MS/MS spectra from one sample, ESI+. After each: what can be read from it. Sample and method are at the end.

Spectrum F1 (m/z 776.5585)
strong (>30%): 385.2933 392.3157 [C24H42NO3+]
medium (5-30%): 758.5632
weak (<5%): 184.0363 294.3371 635.5751 651.6142 652.5660
Result: Ion formula C45H79NO7P+; adduct and structure open. Likely class: Glycerophospholipids. A better scan would help confirm this. Elutes at 1297 s.

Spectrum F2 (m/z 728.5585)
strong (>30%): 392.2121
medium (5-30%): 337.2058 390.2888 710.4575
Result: Ion formula C41H79NO7P+; adduct and structure open. A better scan would help confirm this. Elutes at 1325 s.

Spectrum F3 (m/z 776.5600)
strong (>30%): 385.2291 392.2595 [C26H34NO2+]
medium (5-30%): 184.0091 651.5449 758.5226 [C45H75O7P+•]
weak (<5%): 184.9931 294.3500 635.5835 652.5519
Result: Ion formula C45H79NO7P+; adduct and structure open. Likely class: Glycerophospholipids. A better scan would help confirm this. Elutes at 1289 s.

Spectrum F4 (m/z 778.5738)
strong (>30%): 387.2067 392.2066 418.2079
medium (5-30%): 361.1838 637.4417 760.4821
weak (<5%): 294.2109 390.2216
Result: Ion formula C45H81NO7P+; adduct and structure open. A better scan would help confirm this. Elutes at 1317 s.

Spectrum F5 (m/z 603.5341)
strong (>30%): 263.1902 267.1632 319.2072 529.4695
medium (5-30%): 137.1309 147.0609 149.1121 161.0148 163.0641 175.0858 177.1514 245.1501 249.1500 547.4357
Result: Tentative composition C39H71O4+. A better scan would help confirm this. Much of the strong signal is not assigned to this ion. Elutes at 1281 s.

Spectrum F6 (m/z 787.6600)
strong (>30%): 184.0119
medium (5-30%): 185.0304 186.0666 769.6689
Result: Tentative composition C45H90N2O6P+. What was isolated is the M+2 isotope of that ion. Elutes at 1337 s.

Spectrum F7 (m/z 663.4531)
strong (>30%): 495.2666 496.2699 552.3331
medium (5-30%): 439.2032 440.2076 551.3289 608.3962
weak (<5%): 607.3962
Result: [M+H]+ of C42H63O4P, probably Tris(2,4-di-tert-butylphenyl)phosphate, CC(C)(C)c1ccc(OP(=O)(Oc2ccc(C(C)(C)C)cc2C(C)(C)C)Oc2ccc(C(C)(C)C)cc2C(C)(C)C)c(C(C)(C)C)c1. Elutes at 1274 s.

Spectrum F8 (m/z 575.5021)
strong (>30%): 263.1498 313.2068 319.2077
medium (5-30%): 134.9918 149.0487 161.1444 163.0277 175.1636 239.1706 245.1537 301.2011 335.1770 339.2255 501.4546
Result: Ion formula C37H67O4+; adduct and structure open. A better scan would help confirm this. Much of the strong signal is not assigned to this ion. Elutes at 1344 s.

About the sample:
Instrument: LTQ Velos ETD
Study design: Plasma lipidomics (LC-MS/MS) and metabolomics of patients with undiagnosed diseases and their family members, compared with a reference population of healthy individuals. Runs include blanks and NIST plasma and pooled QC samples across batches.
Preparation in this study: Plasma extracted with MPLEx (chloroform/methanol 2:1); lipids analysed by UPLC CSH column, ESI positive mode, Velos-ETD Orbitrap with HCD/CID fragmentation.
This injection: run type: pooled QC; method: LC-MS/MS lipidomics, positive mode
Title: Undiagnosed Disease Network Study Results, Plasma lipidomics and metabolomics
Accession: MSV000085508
